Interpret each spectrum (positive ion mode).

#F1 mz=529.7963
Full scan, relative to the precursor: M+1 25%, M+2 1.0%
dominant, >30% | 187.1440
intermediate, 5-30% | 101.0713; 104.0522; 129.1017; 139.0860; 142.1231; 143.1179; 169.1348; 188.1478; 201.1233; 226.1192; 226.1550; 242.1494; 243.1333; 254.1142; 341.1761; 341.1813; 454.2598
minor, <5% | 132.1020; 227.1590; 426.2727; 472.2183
Small ions: 169.1348 C9H17N2O+, 101.0713 C4H9N2O+. Formula: undetermined. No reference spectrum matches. Retention 3.7 min. Energy setting: 15.

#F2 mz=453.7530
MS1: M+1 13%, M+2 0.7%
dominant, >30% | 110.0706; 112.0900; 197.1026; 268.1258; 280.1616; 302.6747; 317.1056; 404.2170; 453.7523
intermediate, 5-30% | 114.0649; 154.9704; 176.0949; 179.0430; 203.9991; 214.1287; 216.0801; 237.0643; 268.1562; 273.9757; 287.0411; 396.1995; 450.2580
Small ions: 114.0649 C4H8N3O+. Formula: undetermined. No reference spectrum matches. Retention 1.0 min. Energy setting: 15.

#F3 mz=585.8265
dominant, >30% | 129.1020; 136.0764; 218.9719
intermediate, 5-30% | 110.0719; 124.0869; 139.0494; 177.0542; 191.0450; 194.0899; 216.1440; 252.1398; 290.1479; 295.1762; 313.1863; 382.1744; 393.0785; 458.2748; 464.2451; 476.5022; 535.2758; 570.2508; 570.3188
Formula: undetermined. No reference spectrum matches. The spectrum may be mixed. Retention 2.1 min. Energy setting: 15.

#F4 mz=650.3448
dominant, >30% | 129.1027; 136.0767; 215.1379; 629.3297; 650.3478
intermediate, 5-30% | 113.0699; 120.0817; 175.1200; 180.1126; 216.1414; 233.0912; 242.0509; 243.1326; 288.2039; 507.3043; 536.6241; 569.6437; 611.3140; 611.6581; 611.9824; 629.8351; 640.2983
Small ions: 136.0767 C8H10NO+, 120.0817 C8H10N+. Formula: undetermined. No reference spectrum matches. The spectrum may be mixed. Retention 2.6 min. Energy setting: 15.

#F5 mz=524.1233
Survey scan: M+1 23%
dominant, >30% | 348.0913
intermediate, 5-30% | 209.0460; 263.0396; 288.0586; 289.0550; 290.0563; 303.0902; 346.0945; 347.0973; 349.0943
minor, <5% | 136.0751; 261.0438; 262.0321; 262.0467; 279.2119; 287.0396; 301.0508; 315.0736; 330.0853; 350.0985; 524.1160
Mass differences fit C6H8O6 to 348.0913. Formula candidates: C23H28NO9P2+ 0.15. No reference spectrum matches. Retention 5.3 min. Energy setting: 15.

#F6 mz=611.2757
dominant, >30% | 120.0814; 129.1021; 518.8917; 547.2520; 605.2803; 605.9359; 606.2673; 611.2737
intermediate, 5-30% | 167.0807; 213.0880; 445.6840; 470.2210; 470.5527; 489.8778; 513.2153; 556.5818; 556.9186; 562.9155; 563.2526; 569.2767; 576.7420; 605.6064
Small ions: 120.0814 C8H10N+. Formula: undetermined. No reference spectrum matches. The spectrum may be mixed. Retention 4.2 min. Energy setting: 15.

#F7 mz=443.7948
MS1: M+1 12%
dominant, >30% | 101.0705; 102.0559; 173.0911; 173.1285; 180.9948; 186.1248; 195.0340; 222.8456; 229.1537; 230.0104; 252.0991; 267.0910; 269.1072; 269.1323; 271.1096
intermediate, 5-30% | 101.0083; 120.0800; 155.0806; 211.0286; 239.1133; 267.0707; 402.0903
Small ions: 102.0559 C4H8NO2+, 101.0705 C4H9N2O+. Formula: undetermined. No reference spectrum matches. Retention 2.6 min. Energy setting: 15.

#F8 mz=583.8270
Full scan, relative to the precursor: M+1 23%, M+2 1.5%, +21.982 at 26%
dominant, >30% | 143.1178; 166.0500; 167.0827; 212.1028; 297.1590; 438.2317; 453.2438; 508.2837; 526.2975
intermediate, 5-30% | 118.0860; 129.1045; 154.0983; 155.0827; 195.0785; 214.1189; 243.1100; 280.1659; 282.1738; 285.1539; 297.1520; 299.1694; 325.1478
Small ions: 118.0860 C5H12NO2+. Formula: undetermined. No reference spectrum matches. Retention 4.9 min. Energy setting: 15.

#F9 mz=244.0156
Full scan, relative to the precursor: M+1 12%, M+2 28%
dominant, >30% | 153.0576; 209.0466
intermediate, 5-30% | 125.0387; 126.0464; 127.0424; 127.0463; 152.0482; 154.0592; 180.0447; 181.0521; 182.0552; 189.0115 [C11H6ClO+ (C2HNO lost)]; 210.0502; 244.0150 [C13H7ClNO2+ precursor]
minor, <5% | 128.0450; 156.0452; 181.0737; 198.0078; 217.0291
Ion C13H7ClNO2+, likely [M+H]+ of C13H6ClNO2; structure open. Retention 4.2 min. Energy setting: 15.

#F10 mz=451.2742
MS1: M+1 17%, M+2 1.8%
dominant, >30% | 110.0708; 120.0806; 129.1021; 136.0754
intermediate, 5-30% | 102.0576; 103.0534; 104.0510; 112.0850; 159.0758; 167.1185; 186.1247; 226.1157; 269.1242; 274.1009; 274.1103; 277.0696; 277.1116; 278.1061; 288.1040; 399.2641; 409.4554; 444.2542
Formula: undetermined. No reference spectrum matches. Retention 1.8 min. Energy setting: 15.

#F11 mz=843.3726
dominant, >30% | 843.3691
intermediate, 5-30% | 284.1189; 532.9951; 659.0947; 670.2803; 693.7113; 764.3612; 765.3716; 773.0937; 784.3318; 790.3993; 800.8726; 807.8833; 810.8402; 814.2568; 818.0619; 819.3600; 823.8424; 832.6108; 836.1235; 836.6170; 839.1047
Formula: undetermined. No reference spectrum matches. The spectrum may be mixed. Retention 4.0 min. Energy setting: 15.

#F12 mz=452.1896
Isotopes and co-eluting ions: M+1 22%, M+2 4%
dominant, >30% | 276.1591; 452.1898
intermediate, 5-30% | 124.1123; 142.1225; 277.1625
Mass differences fit C6H8O6 to 276.1591. Small ions: 124.1123 C8H14N+. Formula candidates: C26H30NO4S+ 0.40; C22H30NO9+ 0.14. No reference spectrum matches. Retention 2.0 min. Energy setting: 15.

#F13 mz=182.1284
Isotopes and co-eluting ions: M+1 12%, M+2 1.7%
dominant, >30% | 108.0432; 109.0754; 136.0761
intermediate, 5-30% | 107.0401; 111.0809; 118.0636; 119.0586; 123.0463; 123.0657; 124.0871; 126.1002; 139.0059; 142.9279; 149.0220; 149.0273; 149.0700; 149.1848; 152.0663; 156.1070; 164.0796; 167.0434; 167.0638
Best ion formula, uncertain: C9H16N3O+. The call may need more than this one scan. Much of the strong signal is not assigned to this ion. Retention 1.2 min. Energy setting: 15.

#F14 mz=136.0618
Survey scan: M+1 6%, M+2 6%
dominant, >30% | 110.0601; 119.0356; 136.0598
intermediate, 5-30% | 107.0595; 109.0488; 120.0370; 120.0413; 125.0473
Mass differences fit NH3 to 119.0356. Formula: undetermined. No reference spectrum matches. Retention 1.6 min. Energy setting: 15.

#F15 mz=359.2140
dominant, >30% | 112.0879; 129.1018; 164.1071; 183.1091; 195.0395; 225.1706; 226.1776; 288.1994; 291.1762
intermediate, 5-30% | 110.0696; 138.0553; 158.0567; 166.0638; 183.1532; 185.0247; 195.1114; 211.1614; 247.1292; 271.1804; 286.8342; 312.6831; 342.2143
Formula: undetermined. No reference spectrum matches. The spectrum may be mixed. Retention 1.7 min. Energy setting: 15.

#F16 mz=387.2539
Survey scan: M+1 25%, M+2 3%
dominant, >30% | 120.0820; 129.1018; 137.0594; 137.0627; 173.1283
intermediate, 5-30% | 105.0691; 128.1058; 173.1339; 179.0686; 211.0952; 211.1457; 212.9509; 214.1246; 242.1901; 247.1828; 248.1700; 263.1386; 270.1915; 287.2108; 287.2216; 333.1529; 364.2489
Small ions: 120.0820 C8H10N+. Formula: undetermined. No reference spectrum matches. Retention 2.2 min. Energy setting: 15.

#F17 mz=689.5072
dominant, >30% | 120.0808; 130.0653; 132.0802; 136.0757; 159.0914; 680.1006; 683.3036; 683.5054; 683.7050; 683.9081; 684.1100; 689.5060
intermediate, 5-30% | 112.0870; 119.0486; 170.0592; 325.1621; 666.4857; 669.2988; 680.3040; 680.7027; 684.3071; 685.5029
Small ions: 130.0653 C9H8N+, 120.0808 C8H10N+. Formula: undetermined. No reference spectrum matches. The spectrum may be mixed. Retention 2.9 min. Energy setting: 15.

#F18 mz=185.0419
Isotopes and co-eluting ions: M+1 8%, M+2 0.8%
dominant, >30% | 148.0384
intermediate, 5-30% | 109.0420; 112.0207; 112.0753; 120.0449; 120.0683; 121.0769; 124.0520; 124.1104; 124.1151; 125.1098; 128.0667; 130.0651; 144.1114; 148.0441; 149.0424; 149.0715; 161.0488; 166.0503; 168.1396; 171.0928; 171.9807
Formula: undetermined. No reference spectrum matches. Retention 0.8 min. Energy setting: 15.

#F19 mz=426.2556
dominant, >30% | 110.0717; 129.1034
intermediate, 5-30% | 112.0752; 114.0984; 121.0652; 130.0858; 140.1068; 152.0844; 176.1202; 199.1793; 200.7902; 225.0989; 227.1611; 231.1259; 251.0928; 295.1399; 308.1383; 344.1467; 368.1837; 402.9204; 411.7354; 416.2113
Small ions: 129.1034 C6H13N2O+. Formula: undetermined. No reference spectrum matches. The spectrum may be mixed. Retention 1.6 min. Energy setting: 15.

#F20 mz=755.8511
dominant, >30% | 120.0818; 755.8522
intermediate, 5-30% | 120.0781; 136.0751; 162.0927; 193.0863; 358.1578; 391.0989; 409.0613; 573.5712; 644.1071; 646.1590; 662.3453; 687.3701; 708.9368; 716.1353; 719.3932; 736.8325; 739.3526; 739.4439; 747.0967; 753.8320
Small ions: 120.0818 C8H10N+. Formula: undetermined. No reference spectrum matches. The spectrum may be mixed. Retention 2.5 min. Energy setting: 15.

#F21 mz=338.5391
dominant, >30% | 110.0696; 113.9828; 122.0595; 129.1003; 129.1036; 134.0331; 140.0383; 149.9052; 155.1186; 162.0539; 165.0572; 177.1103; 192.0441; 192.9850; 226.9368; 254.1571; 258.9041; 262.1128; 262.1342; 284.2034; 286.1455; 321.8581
Reads as multiply charged ion. This ion alone may not settle the call. The spectrum may be mixed. Retention 1.5 min. Energy setting: 15.

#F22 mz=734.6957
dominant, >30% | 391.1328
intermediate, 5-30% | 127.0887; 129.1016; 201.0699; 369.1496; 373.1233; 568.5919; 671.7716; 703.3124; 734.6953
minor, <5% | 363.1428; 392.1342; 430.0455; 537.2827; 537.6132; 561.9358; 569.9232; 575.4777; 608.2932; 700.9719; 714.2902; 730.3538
Reads as multiply charged ion. This ion alone may not settle the call. The spectrum may be mixed. Retention 4.5 min. Energy setting: 15.

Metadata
Mass spectrometer: Waters SYNAPT G2-S
